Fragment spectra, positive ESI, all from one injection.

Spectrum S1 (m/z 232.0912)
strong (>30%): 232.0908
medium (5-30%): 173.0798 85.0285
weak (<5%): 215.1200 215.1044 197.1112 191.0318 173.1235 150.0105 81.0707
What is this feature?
Fragments with one fitting formula: 85.0285 C4H5O2+. RT 21 s.

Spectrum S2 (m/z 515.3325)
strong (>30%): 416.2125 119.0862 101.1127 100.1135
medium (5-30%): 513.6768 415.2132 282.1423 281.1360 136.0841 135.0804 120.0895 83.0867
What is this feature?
Fragments with one fitting formula: 119.0862 C9H11+, 83.0867 C6H11+. RT 40 s.

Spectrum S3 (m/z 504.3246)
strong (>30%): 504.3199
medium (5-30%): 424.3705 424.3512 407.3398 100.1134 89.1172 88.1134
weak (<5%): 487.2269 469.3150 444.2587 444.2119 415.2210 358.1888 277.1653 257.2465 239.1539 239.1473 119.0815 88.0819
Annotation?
Precursor loses SO3 to 424.3705. Fragments with one fitting formula: 100.1134 C6H14N+, 88.1134 C5H14N+. RT 43 s.

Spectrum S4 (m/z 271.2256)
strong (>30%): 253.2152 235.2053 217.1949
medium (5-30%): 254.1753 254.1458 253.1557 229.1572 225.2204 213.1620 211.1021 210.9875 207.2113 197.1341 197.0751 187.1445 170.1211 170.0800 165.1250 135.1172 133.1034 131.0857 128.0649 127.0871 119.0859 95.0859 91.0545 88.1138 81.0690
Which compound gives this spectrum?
Precursor loses H2O to 253.2152, 2 H2O to 235.2053, CH2O2 to 225.2204, 3 H2O to 217.1949. Fragments with one fitting formula: 95.0859 C7H11+. RT 48 s.

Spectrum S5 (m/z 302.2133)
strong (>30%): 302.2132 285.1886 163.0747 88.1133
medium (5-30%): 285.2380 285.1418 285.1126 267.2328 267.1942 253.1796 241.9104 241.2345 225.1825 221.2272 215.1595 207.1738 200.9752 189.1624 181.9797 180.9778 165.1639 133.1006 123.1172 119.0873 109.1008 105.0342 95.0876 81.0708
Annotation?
Best ion formula, uncertain: C16H32NO2S+. A better scan would help confirm this. RT 49 s.

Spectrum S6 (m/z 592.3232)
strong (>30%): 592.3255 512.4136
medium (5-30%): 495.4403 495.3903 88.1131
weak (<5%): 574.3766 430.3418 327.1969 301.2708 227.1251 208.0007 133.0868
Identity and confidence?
Fragments with one fitting formula: 133.0868 C6H13O3+, 88.1131 C5H14N+. RT 54 s.

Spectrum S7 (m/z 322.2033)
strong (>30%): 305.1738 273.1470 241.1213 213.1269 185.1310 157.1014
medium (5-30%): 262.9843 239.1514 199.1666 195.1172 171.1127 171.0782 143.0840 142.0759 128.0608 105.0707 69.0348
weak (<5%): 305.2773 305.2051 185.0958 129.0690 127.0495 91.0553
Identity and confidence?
Fragments with one fitting formula: 157.1014 C12H13+, 105.0707 C8H9+, 69.0348 C4H5O+. RT 55 s.

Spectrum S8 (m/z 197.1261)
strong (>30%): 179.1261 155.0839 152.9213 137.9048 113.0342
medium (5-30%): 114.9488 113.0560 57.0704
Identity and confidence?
Fragments with one fitting formula: 57.0704 C4H9+. RT 57 s.

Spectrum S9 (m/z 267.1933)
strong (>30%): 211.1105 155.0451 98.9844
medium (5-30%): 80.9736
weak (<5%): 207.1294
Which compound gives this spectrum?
Best ion formula, uncertain: C16H27O3+. Another ion of the same compound would help confirm this. Much of the strong signal is not assigned to this ion. RT 63 s.

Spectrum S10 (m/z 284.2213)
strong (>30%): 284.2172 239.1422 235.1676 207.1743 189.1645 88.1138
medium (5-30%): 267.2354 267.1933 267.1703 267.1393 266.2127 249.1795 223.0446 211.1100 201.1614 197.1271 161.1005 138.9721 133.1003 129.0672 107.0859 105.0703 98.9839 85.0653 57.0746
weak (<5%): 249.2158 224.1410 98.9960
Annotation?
Composition C16H30NO3+; not identified further. RT 63 s.

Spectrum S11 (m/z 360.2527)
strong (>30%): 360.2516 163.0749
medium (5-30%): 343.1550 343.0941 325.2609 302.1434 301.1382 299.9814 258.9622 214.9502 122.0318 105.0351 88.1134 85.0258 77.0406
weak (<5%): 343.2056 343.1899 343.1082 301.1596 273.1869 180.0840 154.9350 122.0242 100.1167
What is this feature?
Best ion formula, uncertain: C22H34NO3+. Another ion of the same compound would help confirm this. Confidence 0.64. RT 68 s.
Peak formulas, by exact mass: m/z 88.1134 C5H14N+; m/z 122.0242 C6H4NO2+; m/z 163.0749 C10H11O2+; m/z 273.1869 C18H25O2+ loss of C4H9NO; m/z 360.2516 C22H34NO3+ precursor

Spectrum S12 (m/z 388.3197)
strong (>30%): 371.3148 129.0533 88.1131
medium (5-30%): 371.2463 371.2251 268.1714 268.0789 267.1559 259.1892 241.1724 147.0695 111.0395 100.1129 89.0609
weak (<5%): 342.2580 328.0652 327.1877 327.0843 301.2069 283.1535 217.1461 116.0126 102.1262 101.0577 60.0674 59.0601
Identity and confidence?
Fragments with one fitting formula: 100.1129 C6H14N+, 89.0609 C4H9O2+, 88.1131 C5H14N+. RT 86 s.

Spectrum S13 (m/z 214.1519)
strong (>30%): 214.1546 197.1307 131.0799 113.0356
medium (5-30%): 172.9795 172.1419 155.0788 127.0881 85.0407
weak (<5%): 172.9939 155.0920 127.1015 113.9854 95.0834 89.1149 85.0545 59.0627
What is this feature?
Precursor loses C3H9N to 155.0788. RT 91 s.

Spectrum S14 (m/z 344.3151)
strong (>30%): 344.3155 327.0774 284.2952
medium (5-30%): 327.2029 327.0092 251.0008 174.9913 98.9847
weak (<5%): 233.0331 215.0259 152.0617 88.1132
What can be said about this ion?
Ion C20H42NO3+, likely [M+H]+ of C20H41NO3; structure open. RT 91 s.

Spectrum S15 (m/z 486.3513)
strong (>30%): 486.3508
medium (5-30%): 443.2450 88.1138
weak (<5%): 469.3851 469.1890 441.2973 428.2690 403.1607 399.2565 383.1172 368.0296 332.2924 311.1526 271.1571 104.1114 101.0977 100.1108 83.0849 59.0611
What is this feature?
Fragments with one fitting formula: 83.0849 C6H11+, 59.0611 C2H7N2+. RT 92 s.

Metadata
Organism: Mus musculus
Genotype: db/m
Enos background: +/+
Material: sciatic nerve
Health: control
Data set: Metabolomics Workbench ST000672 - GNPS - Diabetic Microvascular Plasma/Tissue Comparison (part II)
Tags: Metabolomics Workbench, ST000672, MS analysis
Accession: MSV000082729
